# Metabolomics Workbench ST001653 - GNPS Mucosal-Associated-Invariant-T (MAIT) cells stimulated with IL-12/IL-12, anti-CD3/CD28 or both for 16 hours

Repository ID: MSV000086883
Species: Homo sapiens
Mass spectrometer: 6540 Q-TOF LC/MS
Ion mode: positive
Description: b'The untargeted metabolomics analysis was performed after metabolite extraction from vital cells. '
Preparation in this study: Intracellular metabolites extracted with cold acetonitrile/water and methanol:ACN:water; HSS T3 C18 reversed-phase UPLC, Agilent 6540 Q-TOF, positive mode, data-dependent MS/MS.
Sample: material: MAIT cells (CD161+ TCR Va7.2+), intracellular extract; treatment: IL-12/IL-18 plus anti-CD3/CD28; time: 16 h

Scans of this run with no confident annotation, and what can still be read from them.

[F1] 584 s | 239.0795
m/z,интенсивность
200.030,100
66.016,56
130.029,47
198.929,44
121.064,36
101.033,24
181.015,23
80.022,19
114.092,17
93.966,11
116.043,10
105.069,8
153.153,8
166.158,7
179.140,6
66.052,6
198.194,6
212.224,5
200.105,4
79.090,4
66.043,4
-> Low-mass fragments fit 114.092 C6H12NO+, 105.069 C8H9+.

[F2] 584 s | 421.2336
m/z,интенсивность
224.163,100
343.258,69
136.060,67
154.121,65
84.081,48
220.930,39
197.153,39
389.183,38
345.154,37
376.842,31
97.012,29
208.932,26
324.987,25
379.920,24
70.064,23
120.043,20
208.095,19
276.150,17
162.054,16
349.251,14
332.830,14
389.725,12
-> Low-mass fragments fit 84.081 C5H10N+, 70.064 C4H8N+.

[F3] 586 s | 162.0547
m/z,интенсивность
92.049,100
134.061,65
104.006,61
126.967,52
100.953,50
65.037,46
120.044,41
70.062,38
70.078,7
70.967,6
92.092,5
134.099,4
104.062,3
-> Likely formula C9H7NO2 ([M+H]+, ion C9H8NO2+).

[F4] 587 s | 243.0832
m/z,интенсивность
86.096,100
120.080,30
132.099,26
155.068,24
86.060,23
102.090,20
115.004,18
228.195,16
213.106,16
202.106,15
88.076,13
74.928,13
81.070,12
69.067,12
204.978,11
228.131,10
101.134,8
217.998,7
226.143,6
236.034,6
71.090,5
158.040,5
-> Low-mass fragments fit 120.080 C8H10N+, 86.060 C4H8NO+, 81.070 C6H9+.

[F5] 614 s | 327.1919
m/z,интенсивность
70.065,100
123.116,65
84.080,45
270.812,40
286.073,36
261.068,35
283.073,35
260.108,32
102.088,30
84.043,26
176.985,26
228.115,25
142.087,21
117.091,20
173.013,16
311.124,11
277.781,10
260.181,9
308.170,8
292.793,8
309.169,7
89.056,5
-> Low-mass fragments fit 142.087 C7H12NO2+, 123.116 C9H15+, 117.091 C6H13O2+, 84.080 C5H10N+, 70.065 C4H8N+. Ranked ion formulas (unconfirmed): C16H27N2O5+, score 0.31.

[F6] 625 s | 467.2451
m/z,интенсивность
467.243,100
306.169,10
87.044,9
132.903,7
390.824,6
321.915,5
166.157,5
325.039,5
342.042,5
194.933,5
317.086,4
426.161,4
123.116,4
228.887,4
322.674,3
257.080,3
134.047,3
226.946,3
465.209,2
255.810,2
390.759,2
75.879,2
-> Low-mass fragments fit 123.116 C9H15+, 87.044 C4H7O2+.

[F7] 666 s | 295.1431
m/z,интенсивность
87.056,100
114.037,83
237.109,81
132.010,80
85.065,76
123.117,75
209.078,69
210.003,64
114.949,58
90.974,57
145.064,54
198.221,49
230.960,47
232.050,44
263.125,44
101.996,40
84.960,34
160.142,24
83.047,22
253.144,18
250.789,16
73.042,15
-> Low-mass fragments fit 123.117 C9H15+, 87.056 C3H7N2O+, 85.065 C5H9O+.

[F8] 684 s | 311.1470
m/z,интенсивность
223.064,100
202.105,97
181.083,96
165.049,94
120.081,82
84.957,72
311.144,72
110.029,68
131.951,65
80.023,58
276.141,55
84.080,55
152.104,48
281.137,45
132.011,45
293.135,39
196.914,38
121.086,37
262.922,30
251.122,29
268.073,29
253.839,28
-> Mass differences fit H2O to 293.135, CH2O to 281.137. Low-mass fragments fit 120.081 C8H10N+, 84.080 C5H10N+.

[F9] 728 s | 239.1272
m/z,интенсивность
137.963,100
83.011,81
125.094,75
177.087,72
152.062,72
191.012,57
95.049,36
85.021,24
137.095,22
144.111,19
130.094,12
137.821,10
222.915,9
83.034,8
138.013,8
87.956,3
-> Tentative composition C13H19O4+. This spectrum alone may not be enough to confirm it. Some main peaks are unassigned, so the spectrum may be mixed.

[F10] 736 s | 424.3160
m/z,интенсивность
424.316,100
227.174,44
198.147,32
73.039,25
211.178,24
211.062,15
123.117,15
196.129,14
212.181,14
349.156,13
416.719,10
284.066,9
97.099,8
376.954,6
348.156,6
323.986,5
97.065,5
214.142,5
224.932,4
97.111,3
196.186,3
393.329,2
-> Low-mass fragments fit 123.117 C9H15+, 73.039 C2H5N2O+.

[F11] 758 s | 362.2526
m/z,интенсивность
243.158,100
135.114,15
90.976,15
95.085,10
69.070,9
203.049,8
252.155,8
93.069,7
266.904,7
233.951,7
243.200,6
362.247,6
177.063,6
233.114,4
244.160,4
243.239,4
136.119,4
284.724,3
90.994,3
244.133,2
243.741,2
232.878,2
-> Low-mass fragments fit 95.085 C7H11+, 93.069 C7H9+, 69.070 C5H9+. Ranked ion formulas (unconfirmed): C18H36NO6+, score 0.45.

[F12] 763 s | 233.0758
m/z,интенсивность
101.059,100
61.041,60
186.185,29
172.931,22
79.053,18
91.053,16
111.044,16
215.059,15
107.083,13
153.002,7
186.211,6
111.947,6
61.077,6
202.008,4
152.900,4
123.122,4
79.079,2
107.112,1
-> Low-mass fragments fit 91.053 C7H7+, 79.053 C6H7+.

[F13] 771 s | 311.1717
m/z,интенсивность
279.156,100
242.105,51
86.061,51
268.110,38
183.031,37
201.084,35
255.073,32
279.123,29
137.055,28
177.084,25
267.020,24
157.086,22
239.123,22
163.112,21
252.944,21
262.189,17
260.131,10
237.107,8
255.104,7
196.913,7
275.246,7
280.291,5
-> Low-mass fragments fit 163.112 C11H15O+.

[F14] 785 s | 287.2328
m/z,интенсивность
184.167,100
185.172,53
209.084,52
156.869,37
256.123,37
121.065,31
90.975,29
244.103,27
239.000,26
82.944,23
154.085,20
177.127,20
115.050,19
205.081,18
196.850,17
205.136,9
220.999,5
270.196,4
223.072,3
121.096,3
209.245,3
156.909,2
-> Low-mass fragments fit 115.050 C4H7N2O2+.

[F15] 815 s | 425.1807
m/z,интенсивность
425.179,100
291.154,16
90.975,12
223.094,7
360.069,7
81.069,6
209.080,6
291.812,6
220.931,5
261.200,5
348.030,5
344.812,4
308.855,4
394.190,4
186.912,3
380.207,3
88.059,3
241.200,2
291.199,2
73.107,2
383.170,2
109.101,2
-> Mass differences fit C2H2O to 383.170. Low-mass fragments fit 109.101 C8H13+, 81.069 C6H9+.

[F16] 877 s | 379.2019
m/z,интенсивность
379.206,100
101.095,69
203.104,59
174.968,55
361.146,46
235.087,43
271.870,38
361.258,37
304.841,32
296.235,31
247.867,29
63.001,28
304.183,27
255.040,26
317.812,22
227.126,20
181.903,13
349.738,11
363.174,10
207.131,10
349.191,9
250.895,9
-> Mass differences fit CH2O to 349.191.

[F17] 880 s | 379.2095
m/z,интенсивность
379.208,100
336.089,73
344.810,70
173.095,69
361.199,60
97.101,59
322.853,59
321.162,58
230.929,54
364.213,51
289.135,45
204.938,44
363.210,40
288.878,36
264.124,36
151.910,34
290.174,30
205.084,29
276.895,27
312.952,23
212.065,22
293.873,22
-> Mass differences fit H2O to 361.199. Low-mass fragments fit 97.101 C7H13+.

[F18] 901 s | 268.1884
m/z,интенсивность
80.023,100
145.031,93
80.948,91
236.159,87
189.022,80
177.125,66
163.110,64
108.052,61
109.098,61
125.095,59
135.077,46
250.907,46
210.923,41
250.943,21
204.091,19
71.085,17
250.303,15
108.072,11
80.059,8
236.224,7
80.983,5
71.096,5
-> Mass differences fit C3H9NO2 to 177.125. Low-mass fragments fit 71.085 C5H11+.

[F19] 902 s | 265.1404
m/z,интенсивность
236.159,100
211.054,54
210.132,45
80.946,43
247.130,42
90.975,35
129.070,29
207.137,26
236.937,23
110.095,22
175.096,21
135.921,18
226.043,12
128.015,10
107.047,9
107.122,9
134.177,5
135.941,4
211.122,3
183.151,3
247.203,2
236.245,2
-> Mass differences fit H2O to 247.130.

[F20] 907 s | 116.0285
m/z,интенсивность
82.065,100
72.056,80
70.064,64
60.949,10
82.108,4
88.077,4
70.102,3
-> Unassigned.

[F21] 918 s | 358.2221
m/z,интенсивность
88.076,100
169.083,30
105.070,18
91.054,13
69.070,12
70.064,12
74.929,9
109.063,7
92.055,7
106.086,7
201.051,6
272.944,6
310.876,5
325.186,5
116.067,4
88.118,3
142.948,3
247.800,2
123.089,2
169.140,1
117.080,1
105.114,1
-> Low-mass fragments fit 106.086 C4H12NO2+, 105.070 C8H9+, 91.054 C7H7+, 88.076 C4H10NO+, 69.070 C5H9+.

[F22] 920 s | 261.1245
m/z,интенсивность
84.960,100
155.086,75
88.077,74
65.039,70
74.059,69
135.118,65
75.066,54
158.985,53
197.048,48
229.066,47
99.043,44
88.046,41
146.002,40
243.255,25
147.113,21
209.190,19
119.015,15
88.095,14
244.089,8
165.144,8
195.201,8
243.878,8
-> Low-mass fragments fit 74.059 C3H8NO+, 65.039 C5H5+.
